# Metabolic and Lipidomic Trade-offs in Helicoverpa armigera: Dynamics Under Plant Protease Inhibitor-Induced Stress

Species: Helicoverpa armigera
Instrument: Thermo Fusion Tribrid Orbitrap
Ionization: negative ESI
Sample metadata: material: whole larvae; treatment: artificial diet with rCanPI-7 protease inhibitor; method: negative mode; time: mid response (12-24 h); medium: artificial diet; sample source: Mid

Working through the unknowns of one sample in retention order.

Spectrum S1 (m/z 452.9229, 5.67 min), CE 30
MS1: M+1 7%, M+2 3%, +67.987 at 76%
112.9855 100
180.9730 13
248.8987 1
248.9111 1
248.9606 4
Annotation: Reads as inorganic or metal-containing ion. Estimated probability 0.80.

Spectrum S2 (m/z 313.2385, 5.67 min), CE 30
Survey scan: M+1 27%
75.0084 26 C2H3O3-
75.0105 7
102.9565 7
129.0918 12 C7H13O2-
143.9939 8
155.8284 6
171.1023 9 C9H15O3-
183.1392 32 C11H19O2-
201.1134 41 C10H17O4-
206.2132 10
255.2330 23 C16H31O2-
277.2169 16 C18H29O2-
295.2278 20 C18H31O3-
313.2386 100 precursor
Annotation: Probably FA 18:1;O2, C18H34O4, as [M-H]-. Estimated probability 0.78.

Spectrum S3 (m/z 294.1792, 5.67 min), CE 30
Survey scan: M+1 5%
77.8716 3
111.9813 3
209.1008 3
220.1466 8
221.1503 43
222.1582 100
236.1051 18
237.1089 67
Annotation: The ion is C17H25O4-. What was isolated is the M+1 isotope of that ion.

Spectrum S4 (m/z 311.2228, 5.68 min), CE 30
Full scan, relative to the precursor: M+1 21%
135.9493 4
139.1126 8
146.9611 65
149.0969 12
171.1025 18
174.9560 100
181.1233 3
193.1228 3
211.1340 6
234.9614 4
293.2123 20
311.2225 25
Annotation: Best ion formula, uncertain: C18H31O4-. Some main peaks are unassigned, so the spectrum may be mixed.

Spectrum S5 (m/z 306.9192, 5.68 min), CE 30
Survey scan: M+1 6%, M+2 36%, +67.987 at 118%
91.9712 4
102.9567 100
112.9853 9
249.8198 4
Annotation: Reads as inorganic or metal-containing ion. Estimated probability 0.65.

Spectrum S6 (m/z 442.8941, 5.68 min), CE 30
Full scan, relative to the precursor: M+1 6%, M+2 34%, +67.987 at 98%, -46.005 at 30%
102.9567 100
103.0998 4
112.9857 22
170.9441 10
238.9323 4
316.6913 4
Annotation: Reads as inorganic or metal-containing ion. Estimated probability 0.80.

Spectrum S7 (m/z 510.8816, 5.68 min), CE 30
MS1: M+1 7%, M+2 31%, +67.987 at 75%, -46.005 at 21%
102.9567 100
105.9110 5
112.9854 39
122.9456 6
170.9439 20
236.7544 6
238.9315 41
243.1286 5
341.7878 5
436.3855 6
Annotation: Reads as inorganic or metal-containing ion. Estimated probability 0.80.

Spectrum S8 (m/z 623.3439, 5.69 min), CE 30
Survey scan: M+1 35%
95.1323 31
112.9857 50
151.0403 100 C8H7O3-
171.1031 47 C9H15O3-
214.9411 42
281.2490 47 C18H33O2-
350.8443 68
Annotation: Best ion formula, uncertain: C33H51O11-. This scan alone may not settle the call. Estimated probability 0.76.

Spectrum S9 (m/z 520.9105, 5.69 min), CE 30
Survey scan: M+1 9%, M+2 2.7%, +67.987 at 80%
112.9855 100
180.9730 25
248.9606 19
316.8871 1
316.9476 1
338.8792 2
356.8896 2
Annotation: Reads as inorganic or metal-containing ion. Estimated probability 0.80.

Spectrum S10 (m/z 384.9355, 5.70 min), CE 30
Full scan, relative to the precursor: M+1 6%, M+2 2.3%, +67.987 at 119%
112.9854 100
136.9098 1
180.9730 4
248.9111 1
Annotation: Probably not a sample metabolite as such: salt cluster ion, C6O6F9Na2-. Estimated probability 0.96.

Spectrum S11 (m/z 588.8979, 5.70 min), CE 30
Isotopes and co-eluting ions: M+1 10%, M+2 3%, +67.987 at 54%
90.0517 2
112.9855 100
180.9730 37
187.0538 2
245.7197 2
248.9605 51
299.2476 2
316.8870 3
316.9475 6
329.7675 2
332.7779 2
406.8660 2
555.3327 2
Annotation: Reads as inorganic or metal-containing ion. Estimated probability 0.80.

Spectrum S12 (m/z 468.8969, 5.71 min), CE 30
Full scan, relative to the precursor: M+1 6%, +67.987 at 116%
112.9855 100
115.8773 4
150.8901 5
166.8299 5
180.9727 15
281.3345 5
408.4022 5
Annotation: Probably not a sample metabolite as such: salt cluster ion, C7H3O10F6Na3K-. Estimated probability 0.70.

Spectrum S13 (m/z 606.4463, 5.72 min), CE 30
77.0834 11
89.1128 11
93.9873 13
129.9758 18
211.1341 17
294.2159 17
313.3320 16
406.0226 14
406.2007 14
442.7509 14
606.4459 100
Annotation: Best ion formula, uncertain: C36H61O7-. What was isolated is the M+1 isotope of that ion.

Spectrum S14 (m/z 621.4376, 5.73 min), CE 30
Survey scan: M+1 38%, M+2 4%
125.0970 21 C8H13O-
139.1125 25 C9H15O-
155.1074 23 C9H15O2-
165.1282 33 C11H17O-
171.1026 90 C9H15O3-
197.1180 16 C11H17O3-
209.1185 68 C12H17O3-
211.1340 25 C12H19O3-
247.2064 29 C17H27O-
291.1966 100 C18H27O3-
293.2120 76 C18H29O3-
309.2063 20 C18H29O4-
311.2230 95 C18H31O4-
621.4347 15 precursor
Annotation: Best ion formula, uncertain: C36H61O8-. This scan alone may not settle the call. Estimated probability 0.75.

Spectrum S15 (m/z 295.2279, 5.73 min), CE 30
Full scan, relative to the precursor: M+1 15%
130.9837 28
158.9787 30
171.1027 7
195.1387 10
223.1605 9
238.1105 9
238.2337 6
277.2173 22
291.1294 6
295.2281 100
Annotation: The ion is C18H31O3-.
